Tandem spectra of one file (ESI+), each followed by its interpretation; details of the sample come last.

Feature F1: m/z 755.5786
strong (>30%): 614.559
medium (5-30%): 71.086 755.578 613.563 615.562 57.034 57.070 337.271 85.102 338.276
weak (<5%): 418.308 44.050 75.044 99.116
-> Likely the lipid PE O-38:4 (C43H80NO7P, [M+H]+). The selected precursor is its M+1 isotope peak.

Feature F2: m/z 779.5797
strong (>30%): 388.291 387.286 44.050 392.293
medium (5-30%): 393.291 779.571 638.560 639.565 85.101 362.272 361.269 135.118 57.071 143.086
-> Losses from the precursor: C2H8NO4P to 638.560. By mass alone: 143.086 C11H11+, 85.101 C6H13+, 57.071 C4H9+, 44.050 C2H6N+.

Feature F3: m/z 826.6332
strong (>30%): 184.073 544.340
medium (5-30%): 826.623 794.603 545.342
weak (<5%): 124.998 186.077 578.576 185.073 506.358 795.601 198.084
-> Tentative composition C47H89NO8P+. Likely class: Glycerophospholipids.
Peak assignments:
  124.998 C2H6O4P+
  184.073 C5H15NO4P+
  544.340 C28H51NO7P+
  794.603 C46H85NO7P+ (CH4O lost)
  826.623 precursor

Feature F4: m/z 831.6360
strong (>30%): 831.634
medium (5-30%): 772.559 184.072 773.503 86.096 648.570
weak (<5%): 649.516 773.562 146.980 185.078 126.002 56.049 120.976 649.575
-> Likely the lipid SM 42:4;O2 (C47H89N2O6P, [M+Na]+).
Peak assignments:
  56.049 C3H6N+
  86.096 C5H12N+
  772.559 C44H80NNaO6P+ (C3H9N lost)
  831.634 precursor

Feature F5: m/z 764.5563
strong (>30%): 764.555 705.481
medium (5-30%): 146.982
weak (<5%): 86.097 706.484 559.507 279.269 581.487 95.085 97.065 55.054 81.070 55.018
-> Tentative composition C42H80NNaO7P+. Likely class: Glycerophospholipids.
Peak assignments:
  86.097 C5H12N+
  146.982 C2H5NaO4P+
  279.269 C19H35O+
  705.481 C39H71NaO7P+ (C3H9N lost)
  764.555 precursor

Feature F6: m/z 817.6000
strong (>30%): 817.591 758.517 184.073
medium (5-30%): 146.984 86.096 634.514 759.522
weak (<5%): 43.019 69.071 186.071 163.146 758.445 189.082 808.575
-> By mass alone: 86.096 C5H12N+, 43.019 C2H3O+.

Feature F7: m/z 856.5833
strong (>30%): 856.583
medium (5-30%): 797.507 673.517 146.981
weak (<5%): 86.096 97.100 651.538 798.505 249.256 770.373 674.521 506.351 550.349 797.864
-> Ion C48H84NNaO8P+, likely [M+Na]+ of C48H84NO8P; structure open. Likely class: Glycerophospholipids.
Peak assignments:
  86.096 C5H12N+
  97.100 C7H13+
  146.981 C2H5NaO4P+
  797.507 C45H75NaO8P+ (C3H9N lost)
  798.505 C44H74NNaO8P+ (C4H10 lost)
  856.583 precursor

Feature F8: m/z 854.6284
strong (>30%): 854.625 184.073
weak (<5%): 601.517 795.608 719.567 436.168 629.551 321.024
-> Tentatively the lipid PC 40:4;O (C48H88NO9P, [M+H]+).
Peak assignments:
  184.073 C5H15NO4P+
  601.517 C39H69O4+
  854.625 precursor

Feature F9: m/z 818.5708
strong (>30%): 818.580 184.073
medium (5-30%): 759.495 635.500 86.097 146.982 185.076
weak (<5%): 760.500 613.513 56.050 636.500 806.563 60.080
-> Losses from the precursor: C3H9N to 759.495. By mass alone: 86.097 C5H12N+.

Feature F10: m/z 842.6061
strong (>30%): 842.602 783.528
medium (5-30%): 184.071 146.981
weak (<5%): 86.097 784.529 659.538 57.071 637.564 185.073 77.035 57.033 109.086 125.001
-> Ion C48H86NNaO7P+, likely [M+Na]+ of C48H86NO7P; structure open. Likely class: Glycerophospholipids.
Peak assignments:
  57.071 C4H9+
  86.097 C5H12N+
  146.981 C2H5NaO4P+
  783.528 C45H77NaO7P+ (C3H9N lost)
  842.602 precursor

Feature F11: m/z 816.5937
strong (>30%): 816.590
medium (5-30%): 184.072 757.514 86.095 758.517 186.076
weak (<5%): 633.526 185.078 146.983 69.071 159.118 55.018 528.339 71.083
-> Tentative composition C46H84NNaO7P+. Likely class: Glycerophospholipids.
Peak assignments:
  55.018 C3H3O+
  86.095 C5H12N+
  185.078 C7H14NaO4+
  528.339 C26H52NNaO6P+
  633.526 C43H69O3+ (C3H15NNaO4P lost)
  757.514 C43H75NaO7P+ (C3H9N lost)
  816.590 precursor

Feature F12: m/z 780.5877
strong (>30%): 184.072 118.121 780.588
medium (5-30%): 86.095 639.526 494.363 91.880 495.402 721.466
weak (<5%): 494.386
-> Tentative composition C45H83NO7P+.
Peak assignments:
  86.095 C5H12N+
  118.121 C6H16NO+
  184.072 C5H15NO4P+
  494.363 C25H53NO6P+
  780.588 precursor

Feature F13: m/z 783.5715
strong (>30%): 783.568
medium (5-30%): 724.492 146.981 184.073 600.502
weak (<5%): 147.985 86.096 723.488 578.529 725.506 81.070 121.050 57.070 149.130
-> By mass alone: 86.096 C5H12N+, 81.070 C6H9+, 57.070 C4H9+.

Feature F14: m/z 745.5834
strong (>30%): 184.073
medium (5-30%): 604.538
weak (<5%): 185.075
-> Ion C41H82N2O7P+, likely [M+H]+ of C41H81N2O7P; structure open.
Peak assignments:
  184.073 C5H15NO4P+

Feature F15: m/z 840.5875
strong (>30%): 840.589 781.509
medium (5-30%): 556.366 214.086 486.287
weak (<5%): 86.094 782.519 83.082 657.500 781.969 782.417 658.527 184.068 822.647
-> Likely the lipid PC O-40:7 (C48H84NO7P, [M+Na]+).
Peak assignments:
  214.086 C13H12NO2+
  781.509 C45H75NaO7P+ (C3H9N lost)
  782.519 C45H76NaO7P+•
  840.589 precursor

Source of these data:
Species: Homo sapiens
Acquired on: 6545 Q-TOF LC/MS
Project: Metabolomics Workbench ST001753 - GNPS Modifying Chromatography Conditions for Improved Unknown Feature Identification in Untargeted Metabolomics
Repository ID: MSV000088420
